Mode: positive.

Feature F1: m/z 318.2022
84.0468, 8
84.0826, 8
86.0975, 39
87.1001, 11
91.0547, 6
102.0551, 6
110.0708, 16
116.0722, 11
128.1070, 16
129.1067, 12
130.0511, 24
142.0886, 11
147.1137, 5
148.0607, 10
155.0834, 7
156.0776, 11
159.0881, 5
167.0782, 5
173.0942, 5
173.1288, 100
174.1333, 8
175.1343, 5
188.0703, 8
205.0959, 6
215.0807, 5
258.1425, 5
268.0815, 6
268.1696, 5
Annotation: Ion C14H28N3O5+, likely [M+H]+ of C14H27N3O5; structure open. This scan alone may not settle the call. Estimated probability 0.90. Observed at 140 s.
Chance of each structure for C14H27N3O5 [M+H]+: Ser-Ile-Val, CCC(C)C(NC(=O)C(N)CO)C(=O)NC(C(=O)O)C(C)C: 0.05; Ser-Leu-Val, CC(C)CC(NC(=O)C(N)CO)C(=O)NC(C(=O)O)C(C)C: 0.04; Leu-Ser-Val, CC(C)CC(N)C(=O)NC(CO)C(=O)NC(C(=O)O)C(C)C: 0.03; something else: 0.88
Peak formulas, by exact mass: 258.1425 = C11H20N3O4+ (C3H8O lost); 205.0959 = C11H13N2O2+; 173.1288 = C8H17N2O2+; 156.0776 = C6H10N3O2+; 155.0834 = C7H11N2O2+; 148.0607 = C5H10NO4+; 147.1137 = C6H15N2O2+; 130.0511 = C5H8NO3+; 128.1070 = C7H14NO+; 116.0722 = C5H10NO2+; 110.0708 = C5H8N3+; 102.0551 = C4H8NO2+; 91.0547 = C7H7+; 86.0975 = C5H12N+; 84.0826 = C5H10N+

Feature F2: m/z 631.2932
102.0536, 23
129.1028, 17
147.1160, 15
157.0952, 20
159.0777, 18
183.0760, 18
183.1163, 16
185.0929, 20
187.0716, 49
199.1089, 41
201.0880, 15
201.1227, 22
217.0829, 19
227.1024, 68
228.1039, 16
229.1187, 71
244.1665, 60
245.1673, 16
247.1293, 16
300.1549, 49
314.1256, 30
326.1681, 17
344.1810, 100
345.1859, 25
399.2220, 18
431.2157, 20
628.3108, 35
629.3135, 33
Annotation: Ion C26H43N6O12+, likely [M+H]+ of C26H42N6O12; structure open. Class: Polypeptides. This scan alone may not settle the call. Estimated probability 0.89. Observed at 140 s.
Peak formulas, by exact mass: 244.1665 = C11H22N3O3+; 201.1227 = C9H17N2O3+; 199.1089 = C9H15N2O3+; 185.0929 = C8H13N2O3+; 183.1163 = C14H15+; 183.0760 = C8H11N2O3+; 159.0777 = C6H11N2O3+; 147.1160 = C11H15+; 129.1028 = C6H13N2O+

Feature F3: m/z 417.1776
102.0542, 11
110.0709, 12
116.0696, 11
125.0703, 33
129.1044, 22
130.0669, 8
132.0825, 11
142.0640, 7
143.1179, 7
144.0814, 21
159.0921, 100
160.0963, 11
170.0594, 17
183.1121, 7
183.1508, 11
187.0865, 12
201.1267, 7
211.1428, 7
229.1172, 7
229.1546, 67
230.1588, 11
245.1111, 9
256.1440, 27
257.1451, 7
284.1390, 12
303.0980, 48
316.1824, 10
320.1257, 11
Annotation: Likely O=C(O)CC(NC(=O)C(Cc1c[nH]c2ccccc12)NC(=O)C1CCCN1)C(=O)O or a close isomer (C20H24N4O6, [M+H]+). Estimated probability 0.71. Observed at 142 s.
Chance of each structure for C20H24N4O6 [M+H]+: O=C(O)CC(NC(=O)C(Cc1c[nH]c2ccccc12)NC(=O)C1CCCN1)C(=O)O: 0.71; something else: 0.29
Peak formulas, by exact mass: 320.1257 = C15H18N3O5+ (C5H7NO lost); 303.0980 = C15H15N2O5+; 284.1390 = C16H18N3O2+; 256.1440 = C15H18N3O+; 245.1111 = C10H17N2O5+; 201.1267 = C14H17O+; 187.0865 = C11H11N2O+; 183.1508 = C10H19N2O+; 183.1121 = C9H15N2O2+; 170.0594 = C11H8NO+; 159.0921 = C10H11N2+; 144.0814 = C10H10N+; 143.1179 = C7H15N2O+; 142.0640 = C10H8N+; 132.0825 = C9H10N+; 130.0669 = C9H8N+; 125.0703 = C6H9N2O+; 116.0696 = C5H10NO2+; 110.0709 = C5H8N3+; 102.0542 = C4H8NO2+

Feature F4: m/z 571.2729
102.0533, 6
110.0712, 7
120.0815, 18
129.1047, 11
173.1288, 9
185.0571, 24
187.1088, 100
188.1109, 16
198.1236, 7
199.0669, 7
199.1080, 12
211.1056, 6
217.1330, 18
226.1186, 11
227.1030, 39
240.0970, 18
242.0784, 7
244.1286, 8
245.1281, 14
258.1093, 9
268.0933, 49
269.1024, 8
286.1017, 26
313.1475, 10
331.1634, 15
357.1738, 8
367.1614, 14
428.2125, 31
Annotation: Tentative composition C24H39N6O10+. This scan alone may not settle the call. Estimated probability 0.61. Observed at 142 s.
Peak formulas, by exact mass: 428.2125 = C18H30N5O7+; 268.0933 = C11H14N3O5+; 258.1093 = C10H16N3O5+; 245.1281 = C14H17N2O2+; 244.1286 = C10H18N3O4+; 242.0784 = C9H12N3O5+; 240.0970 = C10H14N3O4+; 226.1186 = C10H16N3O3+; 217.1330 = C13H17N2O+; 199.1080 = C9H15N2O3+; 198.1236 = C9H16N3O2+; 187.1088 = C8H15N2O3+; 173.1288 = C8H17N2O2+; 120.0815 = C8H10N+; 110.0712 = C5H8N3+

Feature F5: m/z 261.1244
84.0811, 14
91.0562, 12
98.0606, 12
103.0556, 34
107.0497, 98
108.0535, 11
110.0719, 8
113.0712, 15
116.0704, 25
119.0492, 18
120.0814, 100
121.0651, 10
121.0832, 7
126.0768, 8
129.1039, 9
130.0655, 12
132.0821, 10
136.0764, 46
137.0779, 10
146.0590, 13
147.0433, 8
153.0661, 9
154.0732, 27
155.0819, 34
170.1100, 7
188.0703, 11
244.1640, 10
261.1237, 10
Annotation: Tentatively cyclo(tyrosyl-prolyl), O=C1NC(Cc2ccc(O)cc2)C(=O)N2CCCC12 or a related isomer (C14H16N2O3, [M+H]+). Estimated probability 0.52. Observed at 145 s.
Chance of each structure for C14H16N2O3 [M+H]+: cyclo(tyrosyl-prolyl), O=C1NC(Cc2ccc(O)cc2)C(=O)N2CCCC12: 0.19; something else: 0.81
Peak formulas, by exact mass: 261.1237 = precursor; 188.0703 = C11H10NO2+ (C3H7NO lost); 155.0819 = C7H11N2O2+; 153.0661 = C7H9N2O2+; 147.0433 = C9H7O2+; 146.0590 = C9H8NO+; 136.0764 = C8H10NO+; 132.0821 = C9H10N+; 130.0655 = C9H8N+; 129.1039 = C6H13N2O+; 121.0651 = C8H9O+; 120.0814 = C8H10N+; 119.0492 = C8H7O+; 116.0704 = C5H10NO2+; 113.0712 = C5H9N2O+; 107.0497 = C7H7O+; 103.0556 = C8H7+; 98.0606 = C5H8NO+; 84.0811 = C5H10N+

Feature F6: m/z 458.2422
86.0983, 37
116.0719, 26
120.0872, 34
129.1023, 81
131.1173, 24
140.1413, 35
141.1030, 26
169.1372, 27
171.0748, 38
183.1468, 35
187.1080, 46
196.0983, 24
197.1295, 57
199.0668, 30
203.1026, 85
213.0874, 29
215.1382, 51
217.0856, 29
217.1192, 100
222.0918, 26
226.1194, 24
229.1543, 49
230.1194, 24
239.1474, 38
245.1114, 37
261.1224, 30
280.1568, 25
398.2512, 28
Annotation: Fragments with one fitting formula: 116.0719 C5H10NO2+, 86.0983 C5H12N+. Often a marker: 86.0983 (leucine or isoleucine immonium); isomers are possible. Observed at 146 s.

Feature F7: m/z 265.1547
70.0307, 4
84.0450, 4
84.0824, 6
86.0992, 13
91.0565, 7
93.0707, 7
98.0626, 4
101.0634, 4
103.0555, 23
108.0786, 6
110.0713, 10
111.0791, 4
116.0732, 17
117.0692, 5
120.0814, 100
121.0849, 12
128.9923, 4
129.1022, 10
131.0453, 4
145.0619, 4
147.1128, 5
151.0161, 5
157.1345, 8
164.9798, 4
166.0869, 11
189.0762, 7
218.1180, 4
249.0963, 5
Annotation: Ion C14H21N2O3+, likely [M+H]+ of C14H20N2O3; structure open. Estimated probability 0.89. Observed at 146 s.
Peak formulas, by exact mass: 218.1180 = C13H16NO2+ (CH5NO lost); 166.0869 = C9H12NO2+ (C5H9NO lost); 157.1345 = C8H17N2O+; 147.1128 = C6H15N2O2+; 129.1022 = C6H13N2O+; 120.0814 = C8H10N+; 117.0692 = C9H9+; 103.0555 = C8H7+; 93.0707 = C7H9+; 84.0824 = C5H10N+; 84.0450 = C4H6NO+

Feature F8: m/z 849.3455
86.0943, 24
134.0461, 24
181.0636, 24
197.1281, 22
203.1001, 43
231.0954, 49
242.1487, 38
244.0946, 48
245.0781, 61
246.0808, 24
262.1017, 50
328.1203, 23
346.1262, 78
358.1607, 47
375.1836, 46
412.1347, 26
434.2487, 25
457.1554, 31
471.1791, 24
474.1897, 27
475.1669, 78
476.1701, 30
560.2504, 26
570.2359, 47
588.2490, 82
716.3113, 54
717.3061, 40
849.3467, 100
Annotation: Tentative composition C33H53N8O18+. Estimated probability 0.67. Observed at 147 s.
Peak formulas, by exact mass: 849.3467 = precursor; 717.3061 = C28H45N8O14+

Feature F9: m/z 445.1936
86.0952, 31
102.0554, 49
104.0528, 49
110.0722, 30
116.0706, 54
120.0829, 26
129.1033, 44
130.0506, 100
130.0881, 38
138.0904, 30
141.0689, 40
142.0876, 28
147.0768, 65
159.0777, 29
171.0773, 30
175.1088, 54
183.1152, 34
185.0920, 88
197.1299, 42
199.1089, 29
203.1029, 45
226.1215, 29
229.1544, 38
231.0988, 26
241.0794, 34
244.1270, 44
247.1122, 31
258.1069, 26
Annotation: Fragments with one fitting formula: 130.0881 C6H12NO2+, 116.0706 C5H10NO2+, 102.0554 C4H8NO2+, 86.0952 C5H12N+. Often a marker: 86.0952 (leucine or isoleucine immonium); isomers are possible. Observed at 147 s.

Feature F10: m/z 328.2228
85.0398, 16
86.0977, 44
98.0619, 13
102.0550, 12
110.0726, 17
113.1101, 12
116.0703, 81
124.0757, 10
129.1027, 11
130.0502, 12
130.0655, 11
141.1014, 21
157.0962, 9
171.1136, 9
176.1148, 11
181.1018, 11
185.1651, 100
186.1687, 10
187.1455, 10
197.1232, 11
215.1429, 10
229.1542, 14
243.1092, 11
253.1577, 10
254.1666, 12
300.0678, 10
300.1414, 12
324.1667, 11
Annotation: Tentative composition C16H30N3O4+. Estimated probability 0.60. Observed at 150 s.
Chance of each structure for C16H29N3O4 [M+H]+: Ile-Val-Pro, CCC(C)C(N)C(=O)NC(C(=O)N1CCCC1C(=O)O)C(C)C: 0.14; Val-Ile-Pro, CCC(C)C(NC(=O)C(N)C(C)C)C(=O)N1CCCC1C(=O)O: 0.11; Leu-Val-Pro, CC(C)CC(N)C(=O)NC(C(=O)N1CCCC1C(=O)O)C(C)C: 0.11; Val-Leu-Pro, CC(C)CC(NC(=O)C(N)C(C)C)C(=O)N1CCCC1C(=O)O: 0.06; something else: 0.58
Peak formulas, by exact mass: 229.1542 = C11H21N2O3+ (C5H9NO lost); 215.1429 = C15H19O+; 187.1455 = C9H19N2O2+; 185.1651 = C10H21N2O+; 181.1018 = C14H13+; 171.1136 = C8H15N2O2+; 157.0962 = C7H13N2O2+; 141.1014 = C7H13N2O+; 130.0655 = C9H8N+; 130.0502 = C5H8NO3+; 129.1027 = C6H13N2O+; 124.0757 = C7H10NO+; 116.0703 = C5H10NO2+; 102.0550 = C4H8NO2+; 98.0619 = C5H8NO+; 86.0977 = C5H12N+; 85.0398 = C3H5N2O+

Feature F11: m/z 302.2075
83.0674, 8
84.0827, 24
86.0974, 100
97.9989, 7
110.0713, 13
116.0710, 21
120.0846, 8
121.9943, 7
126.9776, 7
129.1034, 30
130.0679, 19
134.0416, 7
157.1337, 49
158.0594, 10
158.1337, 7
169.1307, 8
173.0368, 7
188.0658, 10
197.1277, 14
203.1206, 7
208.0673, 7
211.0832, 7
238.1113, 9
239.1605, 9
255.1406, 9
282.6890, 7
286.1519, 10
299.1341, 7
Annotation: Tentative composition C14H28N3O4+. Estimated probability 0.50. Observed at 152 s.
Chance of each structure for C14H27N3O4 [M+H]+: Ala-Ile-Val, CCC(C)C(NC(=O)C(C)N)C(=O)NC(C(=O)O)C(C)C: 0.05; Ile-Ala-Val, CCC(C)C(N)C(=O)NC(C)C(=O)NC(C(=O)O)C(C)C: 0.04; Ala-Leu-Val, CC(C)CC(NC(=O)C(C)N)C(=O)NC(C(=O)O)C(C)C: 0.04; Leu-Ala-Val, CC(C)CC(N)C(=O)NC(C)C(=O)NC(C(=O)O)C(C)C: 0.03; something else: 0.84
Peak formulas, by exact mass: 197.1277 = C10H17N2O2+; 188.0658 = C6H10N3O4+; 158.0594 = C10H8NO+; 157.1337 = C8H17N2O+; 129.1034 = C6H13N2O+; 116.0710 = C5H10NO2+; 110.0713 = C5H8N3+; 86.0974 = C5H12N+; 84.0827 = C5H10N+

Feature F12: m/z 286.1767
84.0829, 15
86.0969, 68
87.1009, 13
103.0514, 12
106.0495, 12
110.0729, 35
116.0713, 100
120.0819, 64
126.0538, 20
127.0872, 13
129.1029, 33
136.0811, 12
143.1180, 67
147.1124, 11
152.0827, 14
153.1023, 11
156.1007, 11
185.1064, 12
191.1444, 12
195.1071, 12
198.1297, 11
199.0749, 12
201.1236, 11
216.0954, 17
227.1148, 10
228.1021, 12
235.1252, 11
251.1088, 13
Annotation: Ion C13H24N3O4+, likely [M+H]+ of C13H23N3O4; structure open. Estimated probability 0.72. Observed at 154 s.
Chance of each structure for C13H23N3O4 [M+H]+: CC(C)CC(N)C(=O)NCC(=O)N1CCCC1C(=O)O: 0.28; Gly-Leu-Pro, CC(C)CC(NC(=O)CN)C(=O)N1CCCC1C(=O)O: 0.11; Ile-Gly-Pro, CCC(C)C(N)C(=O)NCC(=O)N1CCCC1C(=O)O: 0.10; Gly-Ile-Pro, CCC(C)C(NC(=O)CN)C(=O)N1CCCC1C(=O)O: 0.07; Val-Ala-Pro, CC(NC(=O)C(N)C(C)C)C(=O)N1CCCC1C(=O)O: 0.04; something else: 0.40
Peak formulas, by exact mass: 201.1236 = C9H17N2O3+ (C4H7NO lost); 185.1064 = C12H13N2+; 156.1007 = C8H14NO2+; 153.1023 = C8H13N2O+; 152.0827 = C7H10N3O+; 147.1124 = C6H15N2O2+; 143.1180 = C7H15N2O+; 129.1029 = C6H13N2O+; 127.0872 = C6H11N2O+; 126.0538 = C6H8NO2+; 120.0819 = C8H10N+; 116.0713 = C5H10NO2+; 106.0495 = C3H8NO3+; 103.0514 = C3H7N2O2+; 86.0969 = C5H12N+

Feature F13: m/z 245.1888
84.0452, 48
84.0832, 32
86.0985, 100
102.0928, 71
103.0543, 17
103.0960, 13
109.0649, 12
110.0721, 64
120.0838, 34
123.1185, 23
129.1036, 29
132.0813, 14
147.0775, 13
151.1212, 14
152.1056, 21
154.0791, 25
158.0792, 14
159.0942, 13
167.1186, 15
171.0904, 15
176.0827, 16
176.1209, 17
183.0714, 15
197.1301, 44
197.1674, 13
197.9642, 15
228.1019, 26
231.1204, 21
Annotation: Tentative composition C12H25N2O3+. This scan alone may not settle the call. Much of the strong signal is not assigned to this ion. Observed at 158 s.

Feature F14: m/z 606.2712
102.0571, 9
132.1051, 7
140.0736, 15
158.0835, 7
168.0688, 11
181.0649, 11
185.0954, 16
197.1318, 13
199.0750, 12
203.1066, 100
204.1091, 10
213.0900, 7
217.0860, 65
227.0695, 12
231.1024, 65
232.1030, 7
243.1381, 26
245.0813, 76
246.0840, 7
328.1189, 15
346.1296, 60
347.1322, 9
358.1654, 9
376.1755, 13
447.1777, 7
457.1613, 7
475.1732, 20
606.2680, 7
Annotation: No annotation. Observed at 163 s.

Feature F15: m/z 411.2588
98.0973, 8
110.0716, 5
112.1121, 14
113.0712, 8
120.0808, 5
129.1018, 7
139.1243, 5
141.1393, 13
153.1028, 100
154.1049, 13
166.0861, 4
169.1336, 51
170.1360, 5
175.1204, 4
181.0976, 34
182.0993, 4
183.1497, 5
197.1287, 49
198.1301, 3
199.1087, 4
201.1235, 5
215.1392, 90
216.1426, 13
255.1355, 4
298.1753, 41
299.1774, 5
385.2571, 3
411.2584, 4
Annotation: Ion C20H35N4O5+, likely [M+H]+ of C20H34N4O5; structure open. Estimated probability 0.86. Observed at 190 s.
Peak formulas, by exact mass: 411.2584 = precursor; 298.1753 = C14H24N3O4+; 215.1392 = C10H19N2O3+; 201.1235 = C9H17N2O3+; 197.1287 = C10H17N2O2+; 183.1497 = C10H19N2O+; 181.0976 = C9H13N2O2+; 169.1336 = C9H17N2O+; 166.0861 = C9H12NO2+; 153.1028 = C8H13N2O+; 141.1393 = C8H17N2+; 139.1243 = C8H15N2+; 129.1018 = C6H13N2O+; 120.0808 = C8H10N+; 113.0712 = C5H9N2O+; 112.1121 = C7H14N+; 110.0716 = C5H8N3+; 98.0973 = C6H12N+

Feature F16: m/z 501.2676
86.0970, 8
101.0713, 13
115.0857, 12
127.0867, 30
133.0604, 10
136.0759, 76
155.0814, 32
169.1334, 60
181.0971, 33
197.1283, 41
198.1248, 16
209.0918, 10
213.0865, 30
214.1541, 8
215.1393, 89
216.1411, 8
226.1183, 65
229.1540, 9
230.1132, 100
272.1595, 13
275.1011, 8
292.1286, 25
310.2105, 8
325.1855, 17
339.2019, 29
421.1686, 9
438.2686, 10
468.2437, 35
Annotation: Tentative composition C21H37N6O8+. The call may need more than this one scan. Estimated probability 0.63. Observed at 220 s.
Peak formulas, by exact mass: 230.1132 = C9H16N3O4+; 229.1540 = C11H21N2O3+; 226.1183 = C10H16N3O3+; 215.1393 = C10H19N2O3+; 214.1541 = C10H20N3O2+; 209.0918 = C10H13N2O3+; 198.1248 = C9H16N3O2+; 197.1283 = C10H17N2O2+; 181.0971 = C9H13N2O2+; 169.1334 = C9H17N2O+; 155.0814 = C7H11N2O2+; 136.0759 = C8H10NO+; 133.0604 = C4H9N2O3+; 127.0867 = C6H11N2O+; 115.0857 = C5H11N2O+; 101.0713 = C4H9N2O+; 86.0970 = C5H12N+

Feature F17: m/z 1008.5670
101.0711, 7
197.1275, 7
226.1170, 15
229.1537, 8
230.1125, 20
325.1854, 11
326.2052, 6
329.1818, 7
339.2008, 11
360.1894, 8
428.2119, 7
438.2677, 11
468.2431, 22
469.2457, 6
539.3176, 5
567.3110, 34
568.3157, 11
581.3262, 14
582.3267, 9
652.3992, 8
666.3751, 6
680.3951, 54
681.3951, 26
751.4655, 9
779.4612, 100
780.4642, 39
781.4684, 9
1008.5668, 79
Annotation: Tentatively CCC(C)C(NC(=O)C(CCC(=O)O)NC(=O)C(CC(C)C)NC(=O)C(CCC(N)=O)NC(=O)C1CCCN1C(=O)C(N)C(C)C)C(=O)NC(C(=O)N1CCCC1C(=O)NC(CC(N)=O)C(=O)O)C(C)C or a related isomer (C46H77N11O14, [M+H]+). Estimated probability 0.62. Observed at 222 s.
Chance of each structure for C46H77N11O14 [M+H]+: CCC(C)C(NC(=O)C(CCC(=O)O)NC(=O)C(CC(C)C)NC(=O)C(CCC(N)=O)NC(=O)C1CCCN1C(=O)C(N)C(C)C)C(=O)NC(C(=O)N1CCCC1C(=O)NC(CC(N)=O)C(=O)O)C(C)C: 0.62; something else: 0.38
Peak formulas, by exact mass: 1008.5668 = precursor; 101.0711 = C4H9N2O+

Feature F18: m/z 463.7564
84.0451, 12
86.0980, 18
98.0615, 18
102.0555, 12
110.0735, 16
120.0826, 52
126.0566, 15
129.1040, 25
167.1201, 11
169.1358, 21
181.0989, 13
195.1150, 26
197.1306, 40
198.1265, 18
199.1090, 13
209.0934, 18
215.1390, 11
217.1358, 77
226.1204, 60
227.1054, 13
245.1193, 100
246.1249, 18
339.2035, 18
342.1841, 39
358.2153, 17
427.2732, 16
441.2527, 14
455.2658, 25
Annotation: Fragments with one fitting formula: 129.1040 C6H13N2O+, 126.0566 C6H8NO2+, 102.0555 C4H8NO2+, 86.0980 C5H12N+, 84.0451 C4H6NO+. Often a marker: 86.0980 (leucine or isoleucine immonium); isomers are possible. Observed at 225 s.

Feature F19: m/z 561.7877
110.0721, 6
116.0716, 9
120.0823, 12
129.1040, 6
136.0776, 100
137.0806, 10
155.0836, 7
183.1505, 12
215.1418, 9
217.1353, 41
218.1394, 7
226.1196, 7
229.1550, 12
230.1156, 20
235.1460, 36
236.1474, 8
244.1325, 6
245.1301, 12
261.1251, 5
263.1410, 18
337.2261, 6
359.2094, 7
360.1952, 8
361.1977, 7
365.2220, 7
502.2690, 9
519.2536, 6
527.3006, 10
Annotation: Fragments with one fitting formula: 129.1040 C6H13N2O+, 116.0716 C5H10NO2+. Observed at 238 s.

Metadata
Source given for the study: environmental samples
MS platform: maXis
Preparation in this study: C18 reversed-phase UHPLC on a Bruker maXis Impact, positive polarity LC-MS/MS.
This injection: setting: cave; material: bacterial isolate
Project: Cave Bacteria Metabolic Profiling
MassIVE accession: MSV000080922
